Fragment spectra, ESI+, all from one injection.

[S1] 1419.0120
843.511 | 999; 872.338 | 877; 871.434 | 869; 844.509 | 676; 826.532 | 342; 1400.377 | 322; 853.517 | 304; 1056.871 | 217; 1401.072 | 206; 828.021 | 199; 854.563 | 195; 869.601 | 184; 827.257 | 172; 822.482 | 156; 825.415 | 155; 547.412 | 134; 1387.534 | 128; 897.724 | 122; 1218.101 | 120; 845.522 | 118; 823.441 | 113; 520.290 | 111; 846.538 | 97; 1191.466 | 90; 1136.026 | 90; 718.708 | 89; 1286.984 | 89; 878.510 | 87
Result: Best ion formula, uncertain: C77H146NO17P2+. Some main peaks are unassigned, so the spectrum may be mixed. Eluted at 1502 s.

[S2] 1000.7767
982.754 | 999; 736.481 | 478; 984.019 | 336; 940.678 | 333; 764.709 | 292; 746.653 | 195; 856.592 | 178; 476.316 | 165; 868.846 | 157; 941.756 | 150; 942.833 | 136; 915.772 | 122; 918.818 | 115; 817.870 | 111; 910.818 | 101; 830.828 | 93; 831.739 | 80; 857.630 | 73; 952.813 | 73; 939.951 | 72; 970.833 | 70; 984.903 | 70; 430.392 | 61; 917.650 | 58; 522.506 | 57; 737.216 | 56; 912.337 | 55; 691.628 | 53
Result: Best ion formula, uncertain: C60H107NO8P+. Eluted at 1497 s.

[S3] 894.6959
146.983 | 999 C2H5NaO4P+; 711.630 | 730; 689.648 | 442 C45H85O4+; 835.623 | 264 C47H89NaO8P+; 894.696 | 128 C50H98NNaO8P+ precursor; 467.255 | 51 C23H41NaO6P+; 265.254 | 21; 553.364 | 15; 95.086 | 15; 109.102 | 14; 147.003 | 12; 504.347 | 12; 590.457 | 11; 97.102 | 10
Result: Likely the lipid PC 42:1 (C50H98NO8P, [M+Na]+). This ion alone may not settle the call. Eluted at 1514 s.

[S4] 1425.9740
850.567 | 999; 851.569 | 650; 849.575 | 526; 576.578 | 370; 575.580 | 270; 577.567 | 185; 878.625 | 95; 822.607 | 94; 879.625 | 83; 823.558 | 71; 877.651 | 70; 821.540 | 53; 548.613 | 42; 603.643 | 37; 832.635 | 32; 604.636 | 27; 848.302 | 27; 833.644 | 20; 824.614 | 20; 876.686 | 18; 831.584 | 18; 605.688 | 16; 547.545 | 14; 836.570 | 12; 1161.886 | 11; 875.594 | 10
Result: Best ion formula, uncertain: C77H142NaO17P2+. What was isolated is the M+2 isotope of that ion. Eluted at 1506 s.

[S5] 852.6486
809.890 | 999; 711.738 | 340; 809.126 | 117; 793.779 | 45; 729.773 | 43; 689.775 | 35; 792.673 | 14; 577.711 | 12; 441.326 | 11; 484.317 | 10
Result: The ion is C47H92NNaO8P+. A better scan would help confirm this. Some main peaks are unassigned, so the spectrum may be mixed. Eluted at 1520 s.

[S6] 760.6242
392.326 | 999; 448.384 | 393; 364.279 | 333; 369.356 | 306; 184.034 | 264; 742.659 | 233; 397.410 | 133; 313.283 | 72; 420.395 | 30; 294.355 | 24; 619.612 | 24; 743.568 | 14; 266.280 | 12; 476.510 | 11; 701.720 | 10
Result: Best ion formula, uncertain: C43H87NO7P+. A better scan would help confirm this. Eluted at 1500 s.

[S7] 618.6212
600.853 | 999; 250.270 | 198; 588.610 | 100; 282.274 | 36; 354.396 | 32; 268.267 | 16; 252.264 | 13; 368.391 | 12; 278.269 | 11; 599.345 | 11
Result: Best ion formula, uncertain: C41H80NO2+. A better scan would help confirm this. Some main peaks are unassigned, so the spectrum may be mixed. Eluted at 1505 s.

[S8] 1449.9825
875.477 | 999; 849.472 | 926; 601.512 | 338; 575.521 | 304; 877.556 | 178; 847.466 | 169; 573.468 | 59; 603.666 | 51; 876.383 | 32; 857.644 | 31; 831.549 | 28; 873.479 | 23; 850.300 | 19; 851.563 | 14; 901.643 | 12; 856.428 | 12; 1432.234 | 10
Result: Best ion formula, uncertain: C79H144NaO17P2+. This ion alone may not settle the call. Some main peaks are unassigned, so the spectrum may be mixed. Eluted at 1512 s.

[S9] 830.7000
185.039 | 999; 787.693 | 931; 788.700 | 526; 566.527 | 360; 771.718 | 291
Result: The ion is C48H97NO7P+. A better scan would help confirm this. Eluted at 1499 s.

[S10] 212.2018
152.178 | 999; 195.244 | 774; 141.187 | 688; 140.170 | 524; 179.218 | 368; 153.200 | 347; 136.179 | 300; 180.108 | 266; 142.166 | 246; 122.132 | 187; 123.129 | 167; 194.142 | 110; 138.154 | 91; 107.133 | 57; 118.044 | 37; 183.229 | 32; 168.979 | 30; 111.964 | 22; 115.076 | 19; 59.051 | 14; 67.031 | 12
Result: Best ion formula, uncertain: C13H26NO+. Some main peaks are unassigned, so the spectrum may be mixed. Eluted at 1522 s.

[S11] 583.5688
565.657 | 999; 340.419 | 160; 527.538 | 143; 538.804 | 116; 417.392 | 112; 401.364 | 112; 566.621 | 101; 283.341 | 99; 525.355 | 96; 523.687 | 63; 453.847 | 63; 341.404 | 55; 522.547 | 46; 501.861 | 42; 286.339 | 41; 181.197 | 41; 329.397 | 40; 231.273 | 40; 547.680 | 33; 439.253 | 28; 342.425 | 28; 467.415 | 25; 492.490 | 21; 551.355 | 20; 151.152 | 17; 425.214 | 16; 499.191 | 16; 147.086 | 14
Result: Best ion formula, uncertain: C37H75O4+. A better scan would help confirm this. Some main peaks are unassigned, so the spectrum may be mixed. Eluted at 1516 s.

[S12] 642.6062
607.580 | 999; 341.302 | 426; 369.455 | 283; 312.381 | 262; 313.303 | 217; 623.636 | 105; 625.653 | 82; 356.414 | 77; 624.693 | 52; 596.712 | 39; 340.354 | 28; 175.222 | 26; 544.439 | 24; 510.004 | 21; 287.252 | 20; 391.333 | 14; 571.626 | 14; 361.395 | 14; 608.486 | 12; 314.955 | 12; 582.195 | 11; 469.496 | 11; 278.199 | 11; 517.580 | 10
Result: Best ion formula, uncertain: C39H80NO5+. Some main peaks are unassigned, so the spectrum may be mixed. Eluted at 1513 s.

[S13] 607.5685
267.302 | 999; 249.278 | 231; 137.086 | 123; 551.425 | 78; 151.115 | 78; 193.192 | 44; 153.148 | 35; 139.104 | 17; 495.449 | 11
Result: The ion is C39H75O4+. A better scan would help confirm this. Eluted at 1511 s.

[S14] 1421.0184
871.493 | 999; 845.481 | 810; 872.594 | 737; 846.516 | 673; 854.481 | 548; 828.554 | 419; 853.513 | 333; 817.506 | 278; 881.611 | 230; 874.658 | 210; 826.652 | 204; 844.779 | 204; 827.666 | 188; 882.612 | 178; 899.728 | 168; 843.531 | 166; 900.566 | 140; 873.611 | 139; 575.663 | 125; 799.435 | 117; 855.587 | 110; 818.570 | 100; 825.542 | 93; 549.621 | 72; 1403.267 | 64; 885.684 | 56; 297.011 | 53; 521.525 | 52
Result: Best ion formula, uncertain: C77H146NO17P2+. What was isolated is the M+2 isotope of that ion. Eluted at 1505 s.

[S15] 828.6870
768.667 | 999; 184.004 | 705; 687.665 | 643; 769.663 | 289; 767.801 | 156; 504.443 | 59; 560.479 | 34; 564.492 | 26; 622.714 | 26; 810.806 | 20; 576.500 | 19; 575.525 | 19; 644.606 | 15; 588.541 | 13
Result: Best ion formula, uncertain: C48H95NO7P+. Eluted at 1495 s.

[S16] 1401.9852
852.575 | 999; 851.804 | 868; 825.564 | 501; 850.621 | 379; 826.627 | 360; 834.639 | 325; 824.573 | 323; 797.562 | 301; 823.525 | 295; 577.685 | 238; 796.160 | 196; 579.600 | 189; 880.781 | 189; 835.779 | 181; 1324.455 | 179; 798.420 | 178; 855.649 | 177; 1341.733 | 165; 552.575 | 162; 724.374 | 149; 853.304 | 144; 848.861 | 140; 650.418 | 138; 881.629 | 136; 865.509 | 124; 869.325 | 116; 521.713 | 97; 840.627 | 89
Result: Best ion formula, uncertain: C77H143O17P2+. This ion alone may not settle the call. Some main peaks are unassigned, so the spectrum may be mixed. Eluted at 1504 s.

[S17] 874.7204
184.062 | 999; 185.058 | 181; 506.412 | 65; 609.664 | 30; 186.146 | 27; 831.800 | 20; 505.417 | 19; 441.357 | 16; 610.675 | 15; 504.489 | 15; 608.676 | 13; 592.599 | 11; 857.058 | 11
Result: Best ion formula, uncertain: C50H99NO8P+. What was isolated is the M+2 isotope of that ion. Eluted at 1514 s.

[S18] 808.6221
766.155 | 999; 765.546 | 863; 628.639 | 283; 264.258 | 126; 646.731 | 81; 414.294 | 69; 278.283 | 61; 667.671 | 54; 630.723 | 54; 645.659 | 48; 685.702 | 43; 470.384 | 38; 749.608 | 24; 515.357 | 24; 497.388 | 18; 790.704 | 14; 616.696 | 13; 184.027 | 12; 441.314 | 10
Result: Best ion formula, uncertain: C47H87NO7P+. A better scan would help confirm this. Some main peaks are unassigned, so the spectrum may be mixed. Eluted at 1499 s.

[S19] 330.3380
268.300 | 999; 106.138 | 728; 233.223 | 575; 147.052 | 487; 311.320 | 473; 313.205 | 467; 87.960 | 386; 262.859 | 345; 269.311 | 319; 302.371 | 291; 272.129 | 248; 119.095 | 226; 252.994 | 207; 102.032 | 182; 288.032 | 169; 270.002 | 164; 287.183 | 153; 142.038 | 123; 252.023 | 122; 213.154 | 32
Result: The ion is C20H44NO2+. Some main peaks are unassigned, so the spectrum may be mixed. Eluted at 1508 s.

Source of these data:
Species: Homo sapiens
Acquired on: LTQ Orbitrap Velos
Study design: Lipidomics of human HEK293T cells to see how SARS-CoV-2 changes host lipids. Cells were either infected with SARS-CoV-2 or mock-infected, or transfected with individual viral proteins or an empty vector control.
Preparation in this study: Bligh-Dyer chloroform/methanol/water extraction with internal standards; reverse-phase CSH C18 LC-MS/MS on Velos Orbitrap, positive mode, 34 min gradient.
Material: cells
Strain: HEK293T
Time: 48 h
Treatment: viral protein NSP13 plasmid
Data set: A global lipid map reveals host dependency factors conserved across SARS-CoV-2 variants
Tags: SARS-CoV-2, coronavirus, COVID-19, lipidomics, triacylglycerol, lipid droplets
